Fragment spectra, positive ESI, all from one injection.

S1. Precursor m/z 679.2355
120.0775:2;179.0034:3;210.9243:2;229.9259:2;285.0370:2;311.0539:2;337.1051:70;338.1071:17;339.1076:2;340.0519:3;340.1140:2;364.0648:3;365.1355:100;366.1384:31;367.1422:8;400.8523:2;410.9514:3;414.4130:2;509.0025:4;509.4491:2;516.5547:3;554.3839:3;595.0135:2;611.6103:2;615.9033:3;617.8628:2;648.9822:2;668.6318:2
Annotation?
Best ion formula, uncertain: C34H40NaO13+. Another ion of the same compound would help confirm this. Confidence 0.59. RT 3.6 min.
Fragment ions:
  365.1355: C20H22NaO5+

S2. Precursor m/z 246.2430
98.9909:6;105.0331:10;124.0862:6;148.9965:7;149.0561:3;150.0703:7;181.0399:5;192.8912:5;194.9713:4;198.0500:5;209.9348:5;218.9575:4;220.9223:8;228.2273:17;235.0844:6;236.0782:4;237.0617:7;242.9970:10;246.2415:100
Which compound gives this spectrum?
Composition C14H32NO2+; not identified further. A better scan would help confirm this. RT 3.9 min.

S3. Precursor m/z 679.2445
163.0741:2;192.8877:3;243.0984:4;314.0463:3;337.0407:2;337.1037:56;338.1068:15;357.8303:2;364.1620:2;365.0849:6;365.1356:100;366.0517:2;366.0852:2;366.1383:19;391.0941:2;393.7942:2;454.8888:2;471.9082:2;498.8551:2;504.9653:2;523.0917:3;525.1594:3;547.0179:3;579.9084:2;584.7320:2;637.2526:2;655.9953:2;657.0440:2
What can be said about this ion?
Likely formula C35H34N8O5S ([M+H]+, ion C35H35N8O5S+). A better scan would help confirm this. Confidence 0.75. RT 3.7 min.
Ranked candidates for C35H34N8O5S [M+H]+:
  0.22 [C-]#[N+]C(=Cc1cc2c(s1)-c1ccc(N(C)CCOC(=O)NCc3ccc(COc4nc(N)nc5nc[nH]c45)cc3)cc1C2(C)C)C(=O)OC
  0.13 COC(=O)C(C#N)=Cc1cc2c(s1)-c1ccc(N(C)CCOC(=O)NCc3ccc(COc4nc(N)nc5nc[nH]c45)cc3)cc1C2(C)C
  0.65 none of these

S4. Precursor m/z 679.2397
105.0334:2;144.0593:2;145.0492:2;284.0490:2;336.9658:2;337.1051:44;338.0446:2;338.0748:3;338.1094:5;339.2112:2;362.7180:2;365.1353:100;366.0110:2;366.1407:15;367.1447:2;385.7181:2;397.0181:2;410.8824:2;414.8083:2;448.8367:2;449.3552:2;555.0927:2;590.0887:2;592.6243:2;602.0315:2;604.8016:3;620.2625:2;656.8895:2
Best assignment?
Best ion formula, uncertain: C35H35N8O5S+. A better scan would help confirm this. Confidence 0.52. RT 4.1 min.
Ranked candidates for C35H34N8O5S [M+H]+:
  0.09 [C-]#[N+]C(=Cc1cc2c(s1)-c1ccc(N(C)CCOC(=O)NCc3ccc(COc4nc(N)nc5nc[nH]c45)cc3)cc1C2(C)C)C(=O)OC
  0.04 COC(=O)C(C#N)=Cc1cc2c(s1)-c1ccc(N(C)CCOC(=O)NCc3ccc(COc4nc(N)nc5nc[nH]c45)cc3)cc1C2(C)C
  0.87 none of these

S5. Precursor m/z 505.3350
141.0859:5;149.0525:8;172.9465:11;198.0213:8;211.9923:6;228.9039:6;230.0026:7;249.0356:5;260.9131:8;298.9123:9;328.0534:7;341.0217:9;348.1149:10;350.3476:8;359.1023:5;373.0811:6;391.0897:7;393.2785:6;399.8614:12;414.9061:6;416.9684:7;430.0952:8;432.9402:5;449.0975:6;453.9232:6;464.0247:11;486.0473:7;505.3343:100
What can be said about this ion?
Composition C24H50NaO9+; not identified further. Another ion of the same compound would help confirm this. RT 4.2 min.

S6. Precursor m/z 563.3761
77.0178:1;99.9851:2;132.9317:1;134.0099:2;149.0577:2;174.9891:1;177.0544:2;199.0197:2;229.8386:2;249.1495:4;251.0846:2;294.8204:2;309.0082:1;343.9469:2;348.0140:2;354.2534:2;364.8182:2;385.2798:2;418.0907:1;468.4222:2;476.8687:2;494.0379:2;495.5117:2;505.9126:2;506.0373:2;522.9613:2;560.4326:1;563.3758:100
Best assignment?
Composition C27H56NaO10+; not identified further. Another ion of the same compound would help confirm this. RT 4.6 min.

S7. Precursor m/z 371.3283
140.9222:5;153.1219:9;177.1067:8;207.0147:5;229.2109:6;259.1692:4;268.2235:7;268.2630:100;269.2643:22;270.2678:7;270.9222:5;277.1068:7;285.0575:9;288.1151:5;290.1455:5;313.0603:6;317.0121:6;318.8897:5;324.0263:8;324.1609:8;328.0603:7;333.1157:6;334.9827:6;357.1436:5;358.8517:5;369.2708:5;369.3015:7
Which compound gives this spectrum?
Best ion formula, uncertain: C21H43N2O3+. A better scan would help confirm this. Confidence 0.83. RT 5.1 min.
Fragment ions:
  268.2630: C17H34NO+

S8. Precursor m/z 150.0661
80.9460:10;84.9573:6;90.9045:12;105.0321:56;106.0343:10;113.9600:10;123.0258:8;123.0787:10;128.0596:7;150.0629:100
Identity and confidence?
Likely formula C7H7N3O ([M+H]+, ion C7H8N3O+). RT 5.4 min.

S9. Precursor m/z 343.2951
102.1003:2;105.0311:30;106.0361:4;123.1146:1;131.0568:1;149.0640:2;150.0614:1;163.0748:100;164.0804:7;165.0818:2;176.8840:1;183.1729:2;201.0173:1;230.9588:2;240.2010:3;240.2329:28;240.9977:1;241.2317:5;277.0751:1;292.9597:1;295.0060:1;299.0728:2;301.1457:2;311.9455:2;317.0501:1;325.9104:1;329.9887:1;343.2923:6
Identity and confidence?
Best ion formula, uncertain: C19H39N2O3+. A better scan would help confirm this. Confidence 0.87. RT 4.5 min.
Fragment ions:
  163.0748: C10H11O2+
  240.2329: C15H30NO+
  343.2923: precursor

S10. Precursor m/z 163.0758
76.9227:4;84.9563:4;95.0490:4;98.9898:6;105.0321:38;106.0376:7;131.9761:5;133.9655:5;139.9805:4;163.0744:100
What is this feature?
Best ion formula, uncertain: C10H11O2+. A better scan would help confirm this. RT 4.1 min.

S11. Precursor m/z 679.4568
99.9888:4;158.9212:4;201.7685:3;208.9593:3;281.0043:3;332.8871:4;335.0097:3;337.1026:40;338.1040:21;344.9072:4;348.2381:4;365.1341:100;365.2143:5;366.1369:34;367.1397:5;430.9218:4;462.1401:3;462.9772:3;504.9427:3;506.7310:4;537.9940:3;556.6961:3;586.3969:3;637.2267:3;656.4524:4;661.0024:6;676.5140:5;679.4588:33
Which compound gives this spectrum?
Best ion formula, uncertain: C33H68NaO12+. Another ion of the same compound would help confirm this. RT 5.2 min.

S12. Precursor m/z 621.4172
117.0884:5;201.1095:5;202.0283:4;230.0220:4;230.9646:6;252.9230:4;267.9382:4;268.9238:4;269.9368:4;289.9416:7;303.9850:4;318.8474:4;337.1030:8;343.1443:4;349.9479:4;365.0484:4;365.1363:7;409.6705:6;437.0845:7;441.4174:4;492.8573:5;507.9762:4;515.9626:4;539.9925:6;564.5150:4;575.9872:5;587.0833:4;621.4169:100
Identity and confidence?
Composition C30H62NaO11+; not identified further. Another ion of the same compound would help confirm this. RT 4.9 min.

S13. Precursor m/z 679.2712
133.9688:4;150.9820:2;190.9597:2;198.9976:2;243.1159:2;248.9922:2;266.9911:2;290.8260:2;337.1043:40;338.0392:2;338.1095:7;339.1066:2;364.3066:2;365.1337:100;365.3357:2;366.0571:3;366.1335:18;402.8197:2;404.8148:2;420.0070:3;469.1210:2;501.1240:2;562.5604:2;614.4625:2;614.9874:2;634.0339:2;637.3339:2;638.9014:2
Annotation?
Candidate ion formulas, none certain: C24H49N4O14P2+ 0.09. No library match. RT 4.7 min.

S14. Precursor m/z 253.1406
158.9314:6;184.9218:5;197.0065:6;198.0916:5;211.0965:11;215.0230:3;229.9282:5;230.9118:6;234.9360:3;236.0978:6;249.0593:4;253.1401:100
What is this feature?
Composition C12H22NaO4+; not identified further. Another ion of the same compound would help confirm this. RT 5.1 min.

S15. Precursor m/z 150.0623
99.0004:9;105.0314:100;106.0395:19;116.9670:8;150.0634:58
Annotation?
Best ion formula, uncertain: C5H9N3NaO+. RT 4.0 min.

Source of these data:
MS platform: maXis
Run type: blank
Data set: Danone fermentation study
Accession: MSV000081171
